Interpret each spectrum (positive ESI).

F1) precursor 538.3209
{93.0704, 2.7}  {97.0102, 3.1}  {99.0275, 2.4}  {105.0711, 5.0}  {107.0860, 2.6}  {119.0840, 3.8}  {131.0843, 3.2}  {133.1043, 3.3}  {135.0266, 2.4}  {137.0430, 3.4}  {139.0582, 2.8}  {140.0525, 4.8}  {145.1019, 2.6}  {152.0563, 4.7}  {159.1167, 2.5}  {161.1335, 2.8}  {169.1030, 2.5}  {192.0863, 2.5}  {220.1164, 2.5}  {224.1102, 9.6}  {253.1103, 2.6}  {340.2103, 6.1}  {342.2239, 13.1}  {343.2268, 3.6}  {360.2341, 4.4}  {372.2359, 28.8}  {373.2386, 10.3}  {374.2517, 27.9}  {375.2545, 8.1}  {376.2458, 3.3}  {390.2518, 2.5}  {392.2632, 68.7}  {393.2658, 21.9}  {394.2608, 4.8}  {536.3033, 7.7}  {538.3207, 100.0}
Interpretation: Neutral losses: C6H10O4 to 392.2632. Candidate ion formulas, none certain: C29H48NO6S+ 0.62. If C29H48NO6S+: fragment formulas: 392.2632 C23H38NO2S+, 376.2458 C22H34NO4+, 360.2341 C22H34NOS+, 342.2239 C22H32NS+, 340.2103 C18H30NO5+, 224.1102 C12H18NOS+, 161.1335 C12H17+, 152.0563 C4H10NO5+, 140.0525 C7H10NS+, 139.0582 C8H11S+, 137.0430 C8H9S+, 133.1043 C7H17S+, 97.0102 C5H5S+. Eluted at 3.2 min.

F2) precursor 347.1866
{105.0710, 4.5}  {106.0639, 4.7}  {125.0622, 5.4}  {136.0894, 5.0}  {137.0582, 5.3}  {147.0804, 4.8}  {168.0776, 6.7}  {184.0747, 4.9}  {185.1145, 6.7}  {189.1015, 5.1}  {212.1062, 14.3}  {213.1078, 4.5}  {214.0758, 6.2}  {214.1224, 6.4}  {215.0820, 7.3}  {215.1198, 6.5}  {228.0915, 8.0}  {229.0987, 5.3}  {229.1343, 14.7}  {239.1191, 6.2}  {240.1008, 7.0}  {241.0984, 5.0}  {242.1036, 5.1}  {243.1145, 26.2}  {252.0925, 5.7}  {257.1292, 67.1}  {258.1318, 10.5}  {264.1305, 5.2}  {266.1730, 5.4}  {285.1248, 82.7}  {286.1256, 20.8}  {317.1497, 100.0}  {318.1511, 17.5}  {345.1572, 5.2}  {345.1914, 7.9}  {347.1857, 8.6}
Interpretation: Tentative composition C20H27O5+. A better scan would help confirm this. Some main peaks are unassigned, so the spectrum may be mixed. Eluted at 3.0 min.

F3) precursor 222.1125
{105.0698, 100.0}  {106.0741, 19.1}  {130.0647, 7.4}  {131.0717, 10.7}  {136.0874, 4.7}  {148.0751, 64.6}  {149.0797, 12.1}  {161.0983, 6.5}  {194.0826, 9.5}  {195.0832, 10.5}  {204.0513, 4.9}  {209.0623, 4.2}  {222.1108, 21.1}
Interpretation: Tentative composition C12H16NO3+. This spectrum alone may not be enough to confirm it. Estimated probability 0.76. Eluted at 3.1 min.
Possible structures for C12H15NO3 [M+H]+ (probability): methyl 3-oxo-3-(2-phenylethylamino)propanoate, COC(=O)CC(=O)NCCc1ccccc1 (13%); O=C(O)CCC(=O)NCCc1ccccc1 (3%); not listed (84%)
Peak formulas, by exact mass: m/z 222.1108 C12H16NO3+ precursor; m/z 148.0751 C9H10NO+ (loss of C3H6O2); m/z 130.0647 C9H8N+ (loss of C3H8O3); m/z 105.0698 C8H9+ (loss of C4H7NO3)

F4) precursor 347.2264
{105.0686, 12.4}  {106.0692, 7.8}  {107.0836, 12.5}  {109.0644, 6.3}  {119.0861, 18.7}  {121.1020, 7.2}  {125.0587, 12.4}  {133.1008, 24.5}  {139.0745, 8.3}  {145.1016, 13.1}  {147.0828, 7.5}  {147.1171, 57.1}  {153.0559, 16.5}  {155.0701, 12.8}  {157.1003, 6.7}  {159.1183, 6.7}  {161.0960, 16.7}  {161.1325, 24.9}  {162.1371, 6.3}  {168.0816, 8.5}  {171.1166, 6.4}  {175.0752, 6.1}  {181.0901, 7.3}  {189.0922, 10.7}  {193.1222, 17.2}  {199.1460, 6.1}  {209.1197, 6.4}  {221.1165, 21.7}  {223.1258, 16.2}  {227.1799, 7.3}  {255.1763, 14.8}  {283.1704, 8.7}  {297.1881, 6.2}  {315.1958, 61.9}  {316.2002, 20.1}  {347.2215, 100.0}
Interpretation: Low-mass fragments fit 171.1166 C13H15+, 161.1325 C12H17+, 147.1171 C11H15+, 145.1016 C11H13+, 133.1008 C10H13+, 121.1020 C9H13+, 119.0861 C9H11+. Eluted at 3.3 min.

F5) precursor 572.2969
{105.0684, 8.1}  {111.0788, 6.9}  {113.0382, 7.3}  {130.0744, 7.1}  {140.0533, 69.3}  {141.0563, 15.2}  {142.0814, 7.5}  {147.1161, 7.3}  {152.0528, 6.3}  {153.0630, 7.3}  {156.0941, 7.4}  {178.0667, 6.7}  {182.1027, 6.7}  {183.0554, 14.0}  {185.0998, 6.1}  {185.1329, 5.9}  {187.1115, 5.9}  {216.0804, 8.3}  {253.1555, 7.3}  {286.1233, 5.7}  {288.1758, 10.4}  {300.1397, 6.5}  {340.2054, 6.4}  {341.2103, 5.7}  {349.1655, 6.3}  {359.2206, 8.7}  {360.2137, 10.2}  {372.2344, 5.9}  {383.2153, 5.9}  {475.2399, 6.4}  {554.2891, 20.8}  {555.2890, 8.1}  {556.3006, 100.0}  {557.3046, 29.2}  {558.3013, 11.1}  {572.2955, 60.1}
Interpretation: Low-mass fragments fit 147.1161 C11H15+, 113.0382 C9H5+. Eluted at 3.2 min.

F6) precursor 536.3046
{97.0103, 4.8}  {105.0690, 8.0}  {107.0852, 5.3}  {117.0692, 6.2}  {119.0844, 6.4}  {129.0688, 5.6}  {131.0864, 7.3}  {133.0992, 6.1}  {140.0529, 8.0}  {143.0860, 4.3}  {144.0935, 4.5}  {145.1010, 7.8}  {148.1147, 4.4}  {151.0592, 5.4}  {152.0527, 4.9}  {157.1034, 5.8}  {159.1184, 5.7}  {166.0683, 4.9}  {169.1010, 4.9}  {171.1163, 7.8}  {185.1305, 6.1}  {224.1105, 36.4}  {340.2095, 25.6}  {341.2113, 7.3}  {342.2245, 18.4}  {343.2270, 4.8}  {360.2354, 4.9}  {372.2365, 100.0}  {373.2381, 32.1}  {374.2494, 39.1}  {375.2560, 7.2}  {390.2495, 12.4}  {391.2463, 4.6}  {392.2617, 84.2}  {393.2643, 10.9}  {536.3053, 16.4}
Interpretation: Neutral losses: C6H10O5 to 374.2494. Low-mass fragments fit 171.1163 C13H15+, 145.1010 C11H13+, 131.0864 C10H11+, 117.0692 C9H9+, 107.0852 C8H11+. Candidate ion formulas, none certain: C29H46NO6S+ 0.48. Eluted at 3.2 min.

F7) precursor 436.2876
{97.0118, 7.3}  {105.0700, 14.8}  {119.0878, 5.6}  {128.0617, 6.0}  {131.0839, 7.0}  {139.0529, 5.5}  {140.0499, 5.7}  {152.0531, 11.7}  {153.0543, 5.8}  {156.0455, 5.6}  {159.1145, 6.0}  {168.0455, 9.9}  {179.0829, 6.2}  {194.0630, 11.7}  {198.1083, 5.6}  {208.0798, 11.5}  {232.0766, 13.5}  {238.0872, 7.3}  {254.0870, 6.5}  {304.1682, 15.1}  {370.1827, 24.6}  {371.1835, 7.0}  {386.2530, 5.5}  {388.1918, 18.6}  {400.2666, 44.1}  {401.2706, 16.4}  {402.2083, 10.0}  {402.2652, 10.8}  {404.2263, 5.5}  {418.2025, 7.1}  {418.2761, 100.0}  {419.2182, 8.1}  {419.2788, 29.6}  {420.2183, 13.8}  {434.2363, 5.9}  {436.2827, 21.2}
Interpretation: Neutral losses: H2O to 418.2761, 2 H2O to 400.2666. Low-mass fragments fit 105.0700 C8H9+. Eluted at 3.1 min.

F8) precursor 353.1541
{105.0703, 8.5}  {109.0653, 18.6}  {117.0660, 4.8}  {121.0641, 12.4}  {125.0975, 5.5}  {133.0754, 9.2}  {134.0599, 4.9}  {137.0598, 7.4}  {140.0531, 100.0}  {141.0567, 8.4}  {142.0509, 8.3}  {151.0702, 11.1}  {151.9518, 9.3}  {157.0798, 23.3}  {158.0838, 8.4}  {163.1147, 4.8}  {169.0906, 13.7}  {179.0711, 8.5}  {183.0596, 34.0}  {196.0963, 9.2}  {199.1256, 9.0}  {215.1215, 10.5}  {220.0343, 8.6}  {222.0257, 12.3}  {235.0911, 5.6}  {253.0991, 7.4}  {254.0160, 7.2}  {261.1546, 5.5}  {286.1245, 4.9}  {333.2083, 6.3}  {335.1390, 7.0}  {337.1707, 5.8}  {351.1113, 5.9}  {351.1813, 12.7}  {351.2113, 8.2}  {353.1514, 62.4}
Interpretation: Low-mass fragments fit 133.0754 C8H9N2+, 109.0653 C7H9O+, 105.0703 C8H9+. Eluted at 3.0 min.

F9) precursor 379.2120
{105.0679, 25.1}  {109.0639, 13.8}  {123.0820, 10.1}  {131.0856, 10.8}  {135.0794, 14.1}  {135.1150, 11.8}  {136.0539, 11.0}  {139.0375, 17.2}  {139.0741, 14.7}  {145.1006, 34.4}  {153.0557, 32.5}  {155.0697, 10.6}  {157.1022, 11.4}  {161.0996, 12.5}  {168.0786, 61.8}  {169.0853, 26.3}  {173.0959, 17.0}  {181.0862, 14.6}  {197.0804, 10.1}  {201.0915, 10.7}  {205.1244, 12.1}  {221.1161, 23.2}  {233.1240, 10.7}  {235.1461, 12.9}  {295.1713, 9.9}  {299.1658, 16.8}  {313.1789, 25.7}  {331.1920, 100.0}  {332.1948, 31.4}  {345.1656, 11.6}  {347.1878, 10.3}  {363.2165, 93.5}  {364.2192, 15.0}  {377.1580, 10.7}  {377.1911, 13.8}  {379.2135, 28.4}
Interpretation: C21H31O6+; most likely C21H30O6 as [M+H]+. No structure assigned. Estimated probability 0.73. Eluted at 3.0 min.
Peak formulas, by exact mass: m/z 379.2135 C21H31O6+ precursor; m/z 331.1920 C20H27O4+ (loss of CH4O2); m/z 313.1789 C20H25O3+ (loss of CH6O3); m/z 299.1658 C19H23O3+ (loss of C2H8O3); m/z 221.1161 C13H17O3+ (loss of C8H14O3); m/z 201.0915 C13H13O2+ (loss of C8H18O4); m/z 197.0804 C10H13O4+ (loss of C11H18O2); m/z 181.0862 C10H13O3+ (loss of C11H18O3); m/z 173.0959 C12H13O+; m/z 169.0853 C9H13O3+; m/z 168.0786 C9H12O3+•; m/z 155.0697 C8H11O3+; m/z 145.1006 C11H13+; m/z 135.0794 C9H11O+; m/z 131.0856 C10H11+; m/z 109.0639 C7H9O+

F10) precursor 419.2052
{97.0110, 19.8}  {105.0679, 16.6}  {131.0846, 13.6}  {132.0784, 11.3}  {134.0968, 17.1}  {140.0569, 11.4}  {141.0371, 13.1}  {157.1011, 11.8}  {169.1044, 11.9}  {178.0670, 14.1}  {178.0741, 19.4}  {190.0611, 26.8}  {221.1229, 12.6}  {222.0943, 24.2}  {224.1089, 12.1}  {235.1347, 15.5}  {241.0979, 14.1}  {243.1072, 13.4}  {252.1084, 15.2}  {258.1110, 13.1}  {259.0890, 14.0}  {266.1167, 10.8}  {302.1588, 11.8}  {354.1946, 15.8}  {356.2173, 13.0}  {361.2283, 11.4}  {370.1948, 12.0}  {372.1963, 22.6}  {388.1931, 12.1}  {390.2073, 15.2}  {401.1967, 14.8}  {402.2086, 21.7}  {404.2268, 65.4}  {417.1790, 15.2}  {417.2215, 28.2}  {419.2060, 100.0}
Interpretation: Tentative composition C21H32NaO7+. This ion alone may not settle the call. Some main peaks are unassigned, so the spectrum may be mixed. Eluted at 3.0 min.

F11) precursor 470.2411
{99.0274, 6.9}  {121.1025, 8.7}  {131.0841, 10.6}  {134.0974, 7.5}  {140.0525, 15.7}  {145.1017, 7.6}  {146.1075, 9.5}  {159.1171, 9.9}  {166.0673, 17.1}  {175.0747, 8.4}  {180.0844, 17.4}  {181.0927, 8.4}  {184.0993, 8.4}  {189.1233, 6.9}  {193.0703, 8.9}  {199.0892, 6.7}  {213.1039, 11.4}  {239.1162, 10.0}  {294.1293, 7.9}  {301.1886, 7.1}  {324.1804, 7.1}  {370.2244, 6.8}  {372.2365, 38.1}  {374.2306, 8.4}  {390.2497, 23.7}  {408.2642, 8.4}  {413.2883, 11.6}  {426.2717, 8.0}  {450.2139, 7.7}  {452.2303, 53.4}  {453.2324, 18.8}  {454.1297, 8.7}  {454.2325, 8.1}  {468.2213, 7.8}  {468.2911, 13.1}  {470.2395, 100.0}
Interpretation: Neutral losses: H2O to 452.2303, C6H10O4 to 324.1804. Low-mass fragments fit 159.1171 C12H15+, 145.1017 C11H13+, 134.0974 C9H12N+. Eluted at 3.0 min.

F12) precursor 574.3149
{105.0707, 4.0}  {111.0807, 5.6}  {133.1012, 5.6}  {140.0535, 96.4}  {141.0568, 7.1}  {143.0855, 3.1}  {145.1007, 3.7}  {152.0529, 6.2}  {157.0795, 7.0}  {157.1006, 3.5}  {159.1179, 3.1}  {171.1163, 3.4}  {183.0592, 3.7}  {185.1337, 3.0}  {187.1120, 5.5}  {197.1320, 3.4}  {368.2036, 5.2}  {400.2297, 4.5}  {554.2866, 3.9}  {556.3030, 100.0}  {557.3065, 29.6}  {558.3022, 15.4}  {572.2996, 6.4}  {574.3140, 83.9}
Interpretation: Neutral losses: H2O to 556.3030. Low-mass fragments fit 133.1012 C10H13+, 111.0807 C7H11O+. Candidate ion formulas, none certain: C27H48N3O8S+ 0.21. Eluted at 3.2 min.

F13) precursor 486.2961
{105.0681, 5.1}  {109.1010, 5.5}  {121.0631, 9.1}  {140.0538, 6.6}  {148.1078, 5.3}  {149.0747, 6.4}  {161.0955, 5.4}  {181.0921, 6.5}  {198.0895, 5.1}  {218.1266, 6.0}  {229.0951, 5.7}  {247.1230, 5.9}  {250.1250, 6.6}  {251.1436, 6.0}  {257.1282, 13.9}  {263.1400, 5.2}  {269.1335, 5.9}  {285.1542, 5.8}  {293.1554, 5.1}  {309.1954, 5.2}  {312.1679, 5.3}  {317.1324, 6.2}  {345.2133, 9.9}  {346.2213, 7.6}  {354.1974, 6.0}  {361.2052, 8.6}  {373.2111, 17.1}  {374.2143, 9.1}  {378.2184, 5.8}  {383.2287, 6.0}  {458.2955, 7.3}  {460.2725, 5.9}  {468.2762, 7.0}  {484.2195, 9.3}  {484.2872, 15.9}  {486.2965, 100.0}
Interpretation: Tentative composition C27H40N3O5+. A better scan would help confirm this. Eluted at 3.0 min.

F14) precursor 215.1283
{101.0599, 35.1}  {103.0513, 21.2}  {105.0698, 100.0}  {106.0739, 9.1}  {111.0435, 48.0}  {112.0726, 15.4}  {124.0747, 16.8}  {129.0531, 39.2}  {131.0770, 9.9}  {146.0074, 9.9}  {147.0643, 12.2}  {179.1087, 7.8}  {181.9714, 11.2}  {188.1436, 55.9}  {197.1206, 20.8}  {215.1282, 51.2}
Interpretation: Tentative composition C11H19O4+. This spectrum alone may not be enough to confirm it. Estimated probability 0.83. Eluted at 3.2 min.
Possible structures for C11H18O4 [M+H]+ (probability): 1,7-dioxacyclotridecane-8,13-dione, O=C1CCCCC(=O)OCCCCCO1 (12%); 3,3-dimethyl-1,5-dioxacycloundecane-6,11-dione, CC1(C)COC(=O)CCCCC(=O)OC1 (10%); C=CCCCOC(=O)CCCCC(=O)O (in silico) (3%); not listed (75%)
Peak formulas, by exact mass: m/z 215.1282 C11H19O4+ precursor; m/z 147.0643 C6H11O4+ (loss of C5H8); m/z 111.0435 C6H7O2+ (loss of C5H12O2); m/z 105.0698 C8H9+ (loss of C3H10O4); m/z 101.0599 C5H9O2+ (loss of C6H10O2)

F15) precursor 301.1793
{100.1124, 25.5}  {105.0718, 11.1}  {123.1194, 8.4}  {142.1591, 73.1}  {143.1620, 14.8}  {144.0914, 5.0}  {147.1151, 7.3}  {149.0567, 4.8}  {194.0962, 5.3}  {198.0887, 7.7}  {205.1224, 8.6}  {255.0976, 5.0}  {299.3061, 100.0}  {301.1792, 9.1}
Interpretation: Low-mass fragments fit 142.1591 C9H20N+, 100.1124 C6H14N+. Eluted at 3.3 min.

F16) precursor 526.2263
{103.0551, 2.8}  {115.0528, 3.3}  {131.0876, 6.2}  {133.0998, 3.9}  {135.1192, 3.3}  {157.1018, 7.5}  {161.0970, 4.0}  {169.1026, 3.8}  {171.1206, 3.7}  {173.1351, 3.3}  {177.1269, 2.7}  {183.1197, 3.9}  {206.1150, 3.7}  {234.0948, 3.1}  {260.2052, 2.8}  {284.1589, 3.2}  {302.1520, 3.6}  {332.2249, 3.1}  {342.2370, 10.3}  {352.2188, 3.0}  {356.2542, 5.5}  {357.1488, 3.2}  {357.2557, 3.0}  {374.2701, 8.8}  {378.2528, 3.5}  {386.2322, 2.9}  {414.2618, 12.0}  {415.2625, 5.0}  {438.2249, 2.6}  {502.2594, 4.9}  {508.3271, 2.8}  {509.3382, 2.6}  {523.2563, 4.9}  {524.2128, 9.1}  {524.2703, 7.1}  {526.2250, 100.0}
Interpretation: Low-mass fragments fit 157.1018 C12H13+, 103.0551 C8H7+. Eluted at 3.2 min.

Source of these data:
Organism or sample type: Cyanobacteria
Acquired on: maXis
Study: Cyanobacteria Plate 32 33 34
Tags: cyanobacterial extracts
Accession: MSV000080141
